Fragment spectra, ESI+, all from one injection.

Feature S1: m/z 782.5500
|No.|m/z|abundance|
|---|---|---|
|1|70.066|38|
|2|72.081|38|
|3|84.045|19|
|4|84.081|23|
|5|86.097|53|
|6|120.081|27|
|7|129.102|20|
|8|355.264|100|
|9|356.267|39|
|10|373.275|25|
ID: By mass alone: 120.081 C8H10N+, 86.097 C5H12N+, 84.081 C5H10N+, 84.045 C4H6NO+, 72.081 C4H10N+, 70.066 C4H8N+. Possible markers: 120.081 (phenylalanine immonium), 86.097 (leucine or isoleucine immonium), 84.081 (lysine or pipecolate immonium). Observed at 5.2 min.

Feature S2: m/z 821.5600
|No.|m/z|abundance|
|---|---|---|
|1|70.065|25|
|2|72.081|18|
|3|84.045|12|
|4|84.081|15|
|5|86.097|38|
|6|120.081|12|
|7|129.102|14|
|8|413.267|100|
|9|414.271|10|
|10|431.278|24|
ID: By mass alone: 120.081 C8H10N+, 86.097 C5H12N+, 84.081 C5H10N+, 84.045 C4H6NO+, 72.081 C4H10N+, 70.065 C4H8N+. Possible markers: 86.097 (leucine or isoleucine immonium), 70.065 (proline immonium). Observed at 5.3 min.

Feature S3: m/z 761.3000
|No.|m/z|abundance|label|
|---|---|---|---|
|1|70.065|23|C4H8N+|
|2|72.081|16|C4H10N+|
|3|84.045|10|C4H6NO+|
|4|84.081|8|C5H10N+|
|5|86.097|25|C5H12N+|
|6|110.071|8|C5H8N3+|
|7|120.081|11|C8H10N+|
|8|136.076|9|C8H10NO+|
|9|299.139|100|C17H19N2O3+|
|10|475.173|8|C23H27N2O9+|
ID: Ion formula probably C39H45N4O12+. Estimated probability 0.62. Observed at 5.2 min.
Possible structures for C39H44N4O12 [M+H]+ (probability): Bilirubin glucuronide, C=CC1=C(C)C(=Cc2[nH]c(Cc3[nH]c(C=C4NC(=O)C(C)=C4C=C)c(C)c3CCC(=O)O)c(CCC(=O)OC3OC(C(=O)O)C(O)C(O)C3O)c2C)NC1=O (0.30); mono(glucosyluronic acid)bilirubin, C=CC1=C(C)C(=Cc2[nH]c(Cc3[nH]c(C=C4NC(=O)C(C)=C4C=C)c(C)c3CCC(=O)OC3OC(C(=O)O)C(O)C(O)C3O)c(CCC(=O)O)c2C)NC1=O (0.15); not listed (0.55)

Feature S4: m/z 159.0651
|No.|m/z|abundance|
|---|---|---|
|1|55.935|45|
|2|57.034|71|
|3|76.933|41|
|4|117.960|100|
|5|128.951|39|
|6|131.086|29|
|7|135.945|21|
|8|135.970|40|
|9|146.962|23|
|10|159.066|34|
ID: Likely formula C7H10O4 ([M+H]+, ion C7H11O4+). Observed at 5.5 min.

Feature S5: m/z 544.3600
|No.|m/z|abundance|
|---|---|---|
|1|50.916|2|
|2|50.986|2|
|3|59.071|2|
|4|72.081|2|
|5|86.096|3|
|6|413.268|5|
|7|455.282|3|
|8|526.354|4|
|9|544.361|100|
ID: Ion formula C30H51NNaO6+; adduct and structure open. This scan alone may not settle the call. Observed at 5.2 min.

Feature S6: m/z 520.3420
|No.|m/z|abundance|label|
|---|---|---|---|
|1|107.086|9|C8H11+|
|2|120.081|81|C8H10N+ phenylalanine immonium|
|3|166.086|100|C9H12NO2+ (*NC(Cc1ccccc1)C(=O)O)|
|4|209.133|25|C16H17+|
|5|213.164|15|C16H21+|
|6|227.144|18|C16H19O+|
|7|248.128|11|C14H18NO3+ (*C(C)CCC(=O)NC(Cc1ccccc1)C(=O)O)|
|8|319.242|31|C24H31+|
|9|337.253|58|C24H33O+|
|10|502.333|27|C33H44NO3+|
ID: [M+H-2H2O]+ of C33H49NO6, probably Phe-CA, CC(CCC(=O)NC(Cc1ccccc1)C(=O)O)C1CCC2C3C(O)CC4CC(O)CCC4(C)C3CC(O)C12C. Likely class: Steroids and steroid derivatives. Estimated probability 0.86. Observed at 5.2 min.
Possible structures for C33H49NO6 [M+H-2H2O]+ (probability): Phe-CA, CC(CCC(=O)NC(Cc1ccccc1)C(=O)O)C1CCC2C3C(O)CC4CC(O)CCC4(C)C3CC(O)C12C (0.86); not listed (0.14)

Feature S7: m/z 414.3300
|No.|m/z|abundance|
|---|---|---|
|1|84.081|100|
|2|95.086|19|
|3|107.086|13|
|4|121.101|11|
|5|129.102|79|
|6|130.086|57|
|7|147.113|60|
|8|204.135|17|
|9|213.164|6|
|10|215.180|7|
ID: By mass alone: 147.113 C6H15N2O2+, 130.086 C6H12NO2+, 121.101 C9H13+, 107.086 C8H11+, 95.086 C7H11+, 84.081 C5H10N+. Possible markers: 84.081 (lysine or pipecolate immonium). Observed at 5.2 min.

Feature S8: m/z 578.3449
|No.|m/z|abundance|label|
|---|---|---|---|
|1|86.097|4|C5H12N+|
|2|188.069|18||
|3|286.303|2||
|4|310.801|2||
|5|384.054|2||
|6|413.267|23|C24H38NaO4+|
|7|431.279|3||
|8|463.093|2||
|9|560.335|9|C33H47NNaO5+|
|10|578.346|100|precursor|
ID: [M+Na]+ of C33H49NO6; probably Phe-CA, CC(CCC(=O)NC(Cc1ccccc1)C(=O)O)C1CCC2C3C(O)CC4CC(O)CCC4(C)C3CC(O)C12C or a near isomer. Likely class: Steroids and steroid derivatives. This scan alone may not settle the call. Estimated probability 0.79. Observed at 5.2 min.
Possible structures for C33H49NO6 [M+Na]+ (probability): Phe-CA, CC(CCC(=O)NC(Cc1ccccc1)C(=O)O)C1CCC2C3C(O)CC4CC(O)CCC4(C)C3CC(O)C12C (0.10); not listed (0.90)

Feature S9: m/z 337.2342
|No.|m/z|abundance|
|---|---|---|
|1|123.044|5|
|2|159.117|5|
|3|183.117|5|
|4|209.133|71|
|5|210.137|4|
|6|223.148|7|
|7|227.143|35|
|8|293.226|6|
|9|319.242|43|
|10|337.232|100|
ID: By mass alone: 123.044 C7H7O2+. Observed at 5.4 min.

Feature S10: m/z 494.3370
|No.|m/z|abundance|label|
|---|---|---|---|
|1|60.081|5|C3H10N+|
|2|85.029|20|C4H5O2+|
|3|110.071|62|C5H8N3+|
|4|123.044|15|C7H7O2+|
|5|156.077|100|C6H10N3O2+|
|6|209.104|5|C9H13N4O2+|
|7|227.114|11|C9H15N4O3+|
|8|333.243|6|C21H33O3+|
|9|494.342|22||
ID: [M+H]+ of C25H43N5O5; a weak lead is CCCCCCCCCCCCCC(=O)NCC(=O)NC(C)C(=O)NC(Cc1cnc[nH]1)C(=O)O or something close to it. Likely class: Polypeptides. Estimated probability 0.63. Observed at 5.2 min.
Possible structures for C25H43N5O5 [M+H]+ (probability): CCCCCCCCCCCCCC(=O)NCC(=O)NC(C)C(=O)NC(Cc1cnc[nH]1)C(=O)O (0.63); not listed (0.37)

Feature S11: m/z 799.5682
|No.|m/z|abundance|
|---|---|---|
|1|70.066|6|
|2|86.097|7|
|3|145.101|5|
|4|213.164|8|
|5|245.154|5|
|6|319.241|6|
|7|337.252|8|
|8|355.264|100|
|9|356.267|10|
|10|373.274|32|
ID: By mass alone: 86.097 C5H12N+, 70.066 C4H8N+. Observed at 5.3 min.

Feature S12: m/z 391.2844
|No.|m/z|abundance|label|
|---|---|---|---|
|1|135.117|10|C10H15+|
|2|145.101|21|C11H13+|
|3|147.117|13|C11H15+|
|4|159.117|15|C12H15+|
|5|199.148|14|C15H19+|
|6|213.164|18|C16H21+|
|7|309.257|22|C23H33+|
|8|337.254|19|C24H33O+|
|9|355.264|100|C24H35O2+|
|10|373.275|11|C24H37O3+|
ID: Likely formula C24H38O4 ([M+H]+, ion C24H39O4+). Likely class: Steroids and steroid derivatives. Estimated probability 0.91. Observed at 5.3 min.
Possible structures for C24H38O4 [M+H]+ (probability): Apocholic acid, CC(CCC(=O)O)C1CCC2=C3CCC4CC(O)CCC4(C)C3CC(O)C21C (0.30); CC(CCC(=O)O)C1CCC2C3CCC4CCCCC4(C)C3C(=O)C(O)C12C (0.08); 3beta-Hydroxy-11-oxo-5beta-cholan-24-oic Acid, CC(CCC(=O)O)C1CCC2C3CCC4CC(O)CCC4(C)C3C(=O)CC12C (0.06); 3a,7k-chenodeoxy-cholic-acid, CC(CCC(=O)O)C1CCC2C3C(=O)CC4CC(O)CCC4(C)C3CCC12C (0.04); not listed (0.52)

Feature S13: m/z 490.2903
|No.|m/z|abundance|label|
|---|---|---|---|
|1|57.070|10|C4H9+|
|2|71.086|9|C5H11+|
|3|85.101|7|C6H13+|
|4|86.097|42|C5H12N+|
|5|95.085|8|C7H11+|
|6|104.107|6|C5H14NO+|
|7|146.982|100|C2H5NaO4P+|
|8|285.242|49|C17H33O3+|
|9|431.217|41|C19H37NaO7P+|
|10|490.292|17|precursor|
ID: A weak lead: LPC 14:0, C22H46NO7P, [M+Na]+. Estimated probability 0.67. Observed at 5.4 min.

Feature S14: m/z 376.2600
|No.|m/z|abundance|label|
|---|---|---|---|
|1|57.070|13|C4H9+|
|2|151.076|2|C9H11O2+|
|3|209.129|10|C11H17N2O2+|
|4|275.175|4|C16H23N2O2+|
|5|292.202|6|C16H26N3O2+|
|6|293.186|10|C16H25N2O3+|
|7|302.185|16|C17H24N3O2+|
|8|357.270|27||
|9|358.272|4||
|10|376.260|100|precursor|
ID: Ion formula probably C21H34N3O3+. Estimated probability 0.81. Observed at 5.2 min.

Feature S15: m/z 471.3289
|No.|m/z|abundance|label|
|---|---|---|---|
|1|86.097|2||
|2|115.037|24|C3H8NaO3+|
|3|145.102|2|C11H13+|
|4|200.224|3||
|5|262.889|2||
|6|266.323|3||
|7|379.283|5||
|8|431.279|16||
|9|442.465|2||
|10|471.330|100|precursor|
ID: Likely formula C24H48O7 ([M+Na]+, ion C24H48NaO7+). This scan alone may not settle the call. Estimated probability 0.87. Observed at 5.3 min.

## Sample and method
Species: Mus musculus
Acquired on: Q Exactive
Extract: methanol-water (1:1)
Method: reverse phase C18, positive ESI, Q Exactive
Material: jejunum
Project: ABX 3D Mouse Plates 1-16
Tags: 3DMouse
Repository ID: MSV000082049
